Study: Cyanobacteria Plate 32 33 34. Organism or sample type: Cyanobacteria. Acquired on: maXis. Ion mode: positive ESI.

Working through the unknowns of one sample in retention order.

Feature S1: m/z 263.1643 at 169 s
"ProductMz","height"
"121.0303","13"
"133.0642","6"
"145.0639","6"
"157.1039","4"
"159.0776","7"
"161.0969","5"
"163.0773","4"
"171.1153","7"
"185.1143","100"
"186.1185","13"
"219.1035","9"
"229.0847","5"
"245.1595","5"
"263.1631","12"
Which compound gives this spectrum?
Best ion formula, uncertain: C16H23O3+. Some main peaks are unassigned, so the spectrum may be mixed.

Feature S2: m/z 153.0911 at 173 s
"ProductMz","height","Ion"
"91.0570","12",""
"95.0494","23","C6H7O+"
"105.0701","24","C8H9+"
"107.0869","31",""
"109.0094","18",""
"109.0650","21","C7H9O+"
"111.0433","57","C6H7O2+"
"119.0348","44",""
"120.0385","12",""
"124.0201","28",""
"125.0982","12",""
"126.0669","14",""
"135.0793","19","C9H11O+"
"153.0904","100","precursor"
Best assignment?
C9H13O2+; most likely C9H12O2 as [M+H]+. No structure assigned. Confidence 0.84.

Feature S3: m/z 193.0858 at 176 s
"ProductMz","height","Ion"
"103.0566","9",""
"107.0483","32","C7H7O+"
"109.0613","6",""
"114.0900","6",""
"117.0707","6","C9H9+"
"131.0843","8",""
"135.0448","100","C8H7O2+"
"135.0811","11","C9H11O+"
"136.0495","6",""
"147.0827","7",""
"151.0402","9",""
"175.0774","9",""
"175.1439","5",""
"193.0870","13","precursor"
Identity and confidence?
Best ion formula, uncertain: C11H13O3+. May be an in-source fragment. Confidence 0.52.
